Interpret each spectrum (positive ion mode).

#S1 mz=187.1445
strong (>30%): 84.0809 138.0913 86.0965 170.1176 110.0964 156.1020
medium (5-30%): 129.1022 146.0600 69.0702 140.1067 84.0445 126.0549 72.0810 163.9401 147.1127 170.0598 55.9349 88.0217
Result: Ion C9H19N2O2+, likely [M+H]+ of C9H18N2O2; structure open. (p = 0.78). Retention 1.9 min.
Fragment ions: m/z 69.0702 C5H9+ (C4H10N2O2 lost); m/z 72.0810 C4H10N+ (C5H9NO2 lost); m/z 84.0445 C4H6NO+ (C5H13NO lost); m/z 84.0809 C5H10N+ (C4H9NO2 lost); m/z 86.0965 C5H12N+ (C4H7NO2 lost); m/z 110.0964 C7H12N+ (C2H7NO2 lost); m/z 129.1022 C6H13N2O+ (C3H6O lost); m/z 138.0913 C8H12NO+ (CH7NO lost); m/z 140.1067 C8H14NO+ (CH5NO lost); m/z 147.1127 C6H15N2O2+ (C3H4 lost); m/z 156.1020 C8H14NO2+ (CH5N lost); m/z 170.1176 C9H16NO2+ (NH3 lost)
Candidates for C9H18N2O2 [M+H]+, with the chance of each: CC(=O)CC(=O)NCCCCCN (in silico) (10%); not listed (90%)

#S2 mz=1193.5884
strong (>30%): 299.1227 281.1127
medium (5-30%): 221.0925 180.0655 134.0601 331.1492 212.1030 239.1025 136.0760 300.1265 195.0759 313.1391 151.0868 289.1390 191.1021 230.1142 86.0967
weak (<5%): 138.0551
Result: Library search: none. Formula: undetermined. Small ions: 151.0868 C8H11N2O+, 136.0760 C8H10NO+, 86.0967 C5H12N+. Retention 1.9 min.

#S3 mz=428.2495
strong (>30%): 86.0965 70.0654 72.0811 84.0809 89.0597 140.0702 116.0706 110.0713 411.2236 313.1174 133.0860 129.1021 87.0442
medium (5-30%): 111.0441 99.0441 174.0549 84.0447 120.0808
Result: Composition C18H38NO10+; not identified further. This scan alone may not settle the call. (p = 0.92). Retention 2.0 min.
Fragment ions: m/z 87.0442 C4H7O2+; m/z 89.0597 C4H9O2+; m/z 99.0441 C5H7O2+; m/z 111.0441 C6H7O2+; m/z 174.0549 C10H8NO2+; m/z 411.2236 C18H35O10+ (NH3 lost)

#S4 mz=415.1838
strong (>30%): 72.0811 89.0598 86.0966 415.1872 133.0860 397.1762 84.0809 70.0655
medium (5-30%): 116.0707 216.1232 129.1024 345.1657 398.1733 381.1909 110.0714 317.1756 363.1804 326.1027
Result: Ion C22H27N2O6+, likely [M+H]+ of C22H26N2O6; structure open. (p = 0.75). Retention 2.1 min.
Fragment ions: m/z 70.0655 C4H8N+; m/z 72.0811 C4H10N+; m/z 84.0809 C5H10N+; m/z 86.0966 C5H12N+; m/z 116.0707 C5H10NO2+; m/z 129.1024 C6H13N2O+; m/z 216.1232 C10H18NO4+ (C12H9NO2 lost); m/z 317.1756 C19H25O4+ (C3H2N2O2 lost); m/z 326.1027 C18H16NO5+ (C4H11NO lost); m/z 397.1762 C22H25N2O5+ (H2O lost); m/z 415.1872 C22H27N2O6+ (precursor)
Candidates for C22H26N2O6 [M+H]+, with the chance of each: CC(=O)c1c(O)c(C)c(O)c2c1OC1=CC(=O)C(=C(C)NCCCCN)C(=O)C12C (48%); not listed (52%)

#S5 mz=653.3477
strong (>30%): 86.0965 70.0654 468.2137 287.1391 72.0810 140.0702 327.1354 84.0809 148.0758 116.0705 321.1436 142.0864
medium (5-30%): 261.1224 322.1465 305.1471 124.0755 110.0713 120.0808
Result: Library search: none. Formula: undetermined. Small ions: 142.0864 C7H12NO2+, 120.0808 C8H10N+, 116.0705 C5H10NO2+, 86.0965 C5H12N+, 84.0809 C5H10N+, 72.0810 C4H10N+, 70.0654 C4H8N+. Often a marker: 120.0808 (phenylalanine immonium), 86.0965 (leucine or isoleucine immonium), 84.0809 (lysine or pipecolate immonium); isomers are possible. Retention 2.5 min.

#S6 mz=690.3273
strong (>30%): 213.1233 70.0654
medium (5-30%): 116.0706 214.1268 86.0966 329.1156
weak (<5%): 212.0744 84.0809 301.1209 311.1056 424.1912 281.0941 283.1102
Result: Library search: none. Formula: undetermined. Small ions: 116.0706 C5H10NO2+, 86.0966 C5H12N+, 70.0654 C4H8N+. Often a marker: 70.0654 (proline immonium); isomers are possible. Retention 2.6 min.

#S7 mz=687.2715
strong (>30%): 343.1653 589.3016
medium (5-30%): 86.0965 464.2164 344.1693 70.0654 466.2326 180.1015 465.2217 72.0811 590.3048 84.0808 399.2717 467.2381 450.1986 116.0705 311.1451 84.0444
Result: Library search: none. Formula: undetermined. Small ions: 116.0705 C5H10NO2+, 86.0965 C5H12N+, 84.0808 C5H10N+, 84.0444 C4H6NO+, 72.0811 C4H10N+, 70.0654 C4H8N+. Often a marker: 86.0965 (leucine or isoleucine immonium), 70.0654 (proline immonium); isomers are possible. Retention 2.7 min.

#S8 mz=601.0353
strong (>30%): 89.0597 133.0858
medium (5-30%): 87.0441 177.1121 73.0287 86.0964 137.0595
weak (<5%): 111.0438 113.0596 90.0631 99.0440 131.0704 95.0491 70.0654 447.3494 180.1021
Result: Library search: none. Formula: undetermined. Small ions: 89.0597 C4H9O2+, 87.0441 C4H7O2+, 86.0964 C5H12N+, 73.0287 C3H5O2+. Often a marker: 89.0597 (polyethylene glycol unit); isomers are possible. Retention 3.2 min.

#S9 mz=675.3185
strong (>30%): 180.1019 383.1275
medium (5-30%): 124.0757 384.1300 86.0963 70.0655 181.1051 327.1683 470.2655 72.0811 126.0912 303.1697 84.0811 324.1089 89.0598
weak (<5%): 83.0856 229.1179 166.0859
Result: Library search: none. Formula: undetermined. Small ions: 89.0598 C4H9O2+, 86.0963 C5H12N+, 84.0811 C5H10N+, 72.0811 C4H10N+, 70.0655 C4H8N+. Retention 3.4 min.

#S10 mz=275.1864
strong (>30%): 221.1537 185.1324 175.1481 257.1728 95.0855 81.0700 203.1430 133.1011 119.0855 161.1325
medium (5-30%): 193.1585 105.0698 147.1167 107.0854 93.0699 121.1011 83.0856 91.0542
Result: [M+H]+ of C14H26O5; a weak lead is 7-hydroxytetradecanedioic acid, O=C(O)CCCCCCC(O)CCCCCC(=O)O or something close to it. (p = 0.50). Retention 3.7 min.
Fragment ions: m/z 81.0700 C6H9+ (C8H18O5 lost); m/z 83.0856 C6H11+ (C8H16O5 lost); m/z 91.0542 C7H7+ (C7H20O5 lost); m/z 93.0699 C7H9+ (C7H18O5 lost); m/z 95.0855 C7H11+ (C7H16O5 lost); m/z 105.0698 C8H9+ (C6H18O5 lost); m/z 107.0854 C8H11+ (C6H16O5 lost); m/z 119.0855 C9H11+ (C5H16O5 lost); m/z 147.1167 C11H15+ (C3H12O5 lost); m/z 161.1325 C12H17+ (C2H10O5 lost); m/z 175.1481 C13H19+ (CH8O5 lost); m/z 185.1324 C14H17+ (H10O5 lost); m/z 193.1585 C13H21O+ (CH6O4 lost); m/z 203.1430 C14H19O+ (H8O4 lost); m/z 221.1537 C14H21O2+ (3 H2O lost)
Candidates for C14H26O5 [M+H]+, with the chance of each: 7-hydroxytetradecanedioic acid, O=C(O)CCCCCCC(O)CCCCCC(=O)O (20%); 3-hydroxytetradecanedioic acid, O=C(O)CCCCCCCCCCC(O)CC(=O)O (6%); 5-hydroxytetradecanedioic acid, O=C(O)CCCCCCCCC(O)CCCC(=O)O (5%); not listed (69%)

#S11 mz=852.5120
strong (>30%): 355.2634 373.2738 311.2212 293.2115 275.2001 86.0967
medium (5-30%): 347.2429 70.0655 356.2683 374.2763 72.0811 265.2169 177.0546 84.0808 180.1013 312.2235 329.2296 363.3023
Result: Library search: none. Formula: undetermined. Small ions: 86.0967 C5H12N+, 84.0808 C5H10N+, 72.0811 C4H10N+, 70.0655 C4H8N+. Often a marker: 86.0967 (leucine or isoleucine immonium), 70.0655 (proline immonium); isomers are possible. Retention 3.7 min.

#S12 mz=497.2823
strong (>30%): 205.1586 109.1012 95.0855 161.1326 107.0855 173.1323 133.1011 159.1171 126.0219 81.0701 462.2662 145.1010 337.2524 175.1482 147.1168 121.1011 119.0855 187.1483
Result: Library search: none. Formula: undetermined. Small ions: 173.1323 C13H17+, 161.1326 C12H17+, 159.1171 C12H15+, 147.1168 C11H15+, 145.1010 C11H13+, 119.0855 C9H11+, 109.1012 C8H13+, 107.0855 C8H11+, 95.0855 C7H11+, 81.0701 C6H9+. Retention 4.0 min.

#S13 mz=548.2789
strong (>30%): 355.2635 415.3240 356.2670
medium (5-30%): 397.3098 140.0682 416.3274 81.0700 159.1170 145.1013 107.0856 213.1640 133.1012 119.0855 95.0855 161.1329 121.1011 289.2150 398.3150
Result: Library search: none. Formula: undetermined. Small ions: 161.1329 C12H17+, 159.1170 C12H15+, 145.1013 C11H13+, 119.0855 C9H11+, 107.0856 C8H11+, 95.0855 C7H11+, 81.0700 C6H9+. Retention 4.1 min.

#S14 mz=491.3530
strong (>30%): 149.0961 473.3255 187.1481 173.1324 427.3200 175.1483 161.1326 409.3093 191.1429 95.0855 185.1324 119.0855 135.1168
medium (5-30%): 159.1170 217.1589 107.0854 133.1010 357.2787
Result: Ion C29H48NO5+, likely [M+NH4]+ of C29H44O5; structure open. The selected precursor is its M+1 isotope peak. (p = 0.76). Retention 4.3 min.

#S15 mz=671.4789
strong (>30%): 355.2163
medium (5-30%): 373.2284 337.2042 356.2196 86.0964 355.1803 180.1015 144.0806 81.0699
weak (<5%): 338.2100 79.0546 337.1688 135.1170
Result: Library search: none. Formula: undetermined. Small ions: 144.0806 C10H10N+, 86.0964 C5H12N+, 81.0699 C6H9+. Retention 4.5 min.

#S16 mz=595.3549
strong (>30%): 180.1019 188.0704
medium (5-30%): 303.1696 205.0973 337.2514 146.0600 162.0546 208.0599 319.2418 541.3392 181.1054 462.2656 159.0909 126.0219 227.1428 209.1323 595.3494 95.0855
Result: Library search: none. Formula: undetermined. Small ions: 159.0909 C10H11N2+, 95.0855 C7H11+. Retention 4.6 min.

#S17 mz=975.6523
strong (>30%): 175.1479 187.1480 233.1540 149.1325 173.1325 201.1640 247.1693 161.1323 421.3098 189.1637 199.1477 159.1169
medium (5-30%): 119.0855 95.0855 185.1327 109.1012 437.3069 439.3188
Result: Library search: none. Formula: undetermined. Small ions: 173.1325 C13H17+, 161.1323 C12H17+, 159.1169 C12H15+, 149.1325 C11H17+, 119.0855 C9H11+, 109.1012 C8H13+, 95.0855 C7H11+. Retention 4.7 min.

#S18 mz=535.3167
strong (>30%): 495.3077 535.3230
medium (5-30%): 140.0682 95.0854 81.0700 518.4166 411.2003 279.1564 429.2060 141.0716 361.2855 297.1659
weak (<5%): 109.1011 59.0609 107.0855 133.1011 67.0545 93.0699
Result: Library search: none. Formula: undetermined. Small ions: 95.0854 C7H11+, 81.0700 C6H9+. Retention 5.0 min.

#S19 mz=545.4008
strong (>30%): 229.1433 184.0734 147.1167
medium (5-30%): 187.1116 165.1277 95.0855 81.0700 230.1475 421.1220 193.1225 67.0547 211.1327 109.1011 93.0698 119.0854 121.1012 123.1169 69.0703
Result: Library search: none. Formula: undetermined. Small ions: 165.1277 C11H17O+, 147.1167 C11H15+, 123.1169 C9H15+, 119.0854 C9H11+, 109.1011 C8H13+, 95.0855 C7H11+, 93.0698 C7H9+, 81.0700 C6H9+, 69.0703 C5H9+, 67.0547 C5H7+. Retention 5.1 min.

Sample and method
Organism: Mus musculus
Acquired on: Q Exactive
Study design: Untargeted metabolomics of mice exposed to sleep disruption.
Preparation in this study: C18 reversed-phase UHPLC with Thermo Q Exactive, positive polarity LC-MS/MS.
Sample: strain: C57BL/6N; treatment: sleep disruption (group not specified); method: C18 reversed-phase UHPLC, positive mode, Q Exactive
Title: ONR MouseStudy
